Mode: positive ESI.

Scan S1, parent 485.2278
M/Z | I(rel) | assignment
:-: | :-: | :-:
101.060 | 1 | C5H9O2+
189.102 | 1 | C11H13N2O+
293.137 | 3 | 
319.116 | 11 | C16H16N4NaO2+ (loss of C9H14N2O)
320.119 | 3 | 
337.163 | 3 | C17H22N4NaO2+ (loss of C8H8N2O)
362.123 | 1 | 
363.143 | 12 | C18H20N4NaO3+ (loss of C7H10N2)
364.146 | 3 | 
485.227 | 100 | C25H30N6NaO3+ (precursor)
ID: Ion C25H30N6NaO3+, likely [M+Na]+ of C25H30N6O3; structure open. Eluted at 2.8 min.

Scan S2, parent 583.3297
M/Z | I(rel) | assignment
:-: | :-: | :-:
303.095 | 22 | C9H19O11+
304.098 | 4 | 
583.330 | 100 | C25H52NaO13+ (precursor)
ID: [M+Na]+ of C25H52O13; best candidate, uncertain: COCCOCCOCCOCCOCCOCCOCCOCCOCCOCCOCCOCCO. Likely class: Organooxygen compounds. Another ion of the same compound would help confirm this. Eluted at 2.8 min.

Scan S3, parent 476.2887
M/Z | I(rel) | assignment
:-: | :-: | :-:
95.016 | 12 | C2H7O2S+
103.076 | 100 | C5H11O2+
104.079 | 7 | 
135.047 | 6 | C5H11O2S+
147.047 | 34 | C6H11O2S+
147.101 | 33 | C7H15O3+
191.073 | 15 | C8H15O3S+
212.201 | 12 | C13H26NO+
235.100 | 9 | C10H19O4S+
349.183 | 8 | 
ID: Best ion formula, uncertain: C20H46NO9S+. Eluted at 2.8 min.

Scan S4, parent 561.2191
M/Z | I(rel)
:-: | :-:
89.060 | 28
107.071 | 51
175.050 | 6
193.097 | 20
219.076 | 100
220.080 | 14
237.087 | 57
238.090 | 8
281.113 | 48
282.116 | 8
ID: By mass alone: 107.071 C4H11O3+, 89.060 C4H9O2+. Often a marker: 89.060 (polyethylene glycol unit); isomers are possible. No formula scored well. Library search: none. Eluted at 2.8 min.

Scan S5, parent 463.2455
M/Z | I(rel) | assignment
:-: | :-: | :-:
122.084 | 7 | 
123.092 | 100 | C7H11N2+
124.095 | 9 | 
149.071 | 19 | C8H9N2O+
167.118 | 60 | C9H15N2O+
193.097 | 16 | C10H13N2O2+
212.201 | 10 | 
271.155 | 15 | C15H19N4O+ (loss of C10H12N2O2)
315.182 | 12 | C17H23N4O2+ (loss of C8H8N2O)
463.252 | 16 | 
ID: Ion C25H31N6O3+, likely [M+H]+ of C25H30N6O3; structure open. Likely class: Benzene and substituted derivatives. Eluted at 2.8 min.

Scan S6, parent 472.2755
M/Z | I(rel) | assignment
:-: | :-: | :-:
89.060 | 31 | C4H9O2+
111.044 | 14 | C6H7O2+
133.086 | 20 | 
155.070 | 50 | 
173.081 | 100 | 
174.084 | 10 | 
217.107 | 21 | C10H17O5+
261.133 | 23 | 
305.159 | 8 | 
437.238 | 13 | C20H37O10+ (loss of H2O + NH3)
ID: [M+NH4]+ of C20H38O11; a weak lead is O=C(O)CCCCC(=O)OCCOCCOCCOCCOCCOCCOCCO or something close to it. Eluted at 2.8 min.
Chance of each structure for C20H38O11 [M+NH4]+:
O=C(O)CCCCC(=O)OCCOCCOCCOCCOCCOCCOCCO 42%
other 58%

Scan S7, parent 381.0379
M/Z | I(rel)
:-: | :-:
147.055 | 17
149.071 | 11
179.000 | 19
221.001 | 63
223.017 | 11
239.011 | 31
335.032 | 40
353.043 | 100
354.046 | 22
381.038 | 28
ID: Reads as metal adduct ion. Eluted at 2.8 min.

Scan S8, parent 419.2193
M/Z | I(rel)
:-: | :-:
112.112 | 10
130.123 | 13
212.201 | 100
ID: Composition C23H27N6O2+; not identified further. This scan alone may not settle the call. Eluted at 2.8 min.

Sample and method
Source: Homo sapiens
Acquired on: Q Exactive
Preparation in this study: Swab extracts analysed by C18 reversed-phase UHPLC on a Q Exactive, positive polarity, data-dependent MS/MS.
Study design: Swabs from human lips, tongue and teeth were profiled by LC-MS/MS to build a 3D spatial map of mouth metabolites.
Material: mouth swab
Method: C18 RP-UHPLC, Q Exactive, positive mode
Project: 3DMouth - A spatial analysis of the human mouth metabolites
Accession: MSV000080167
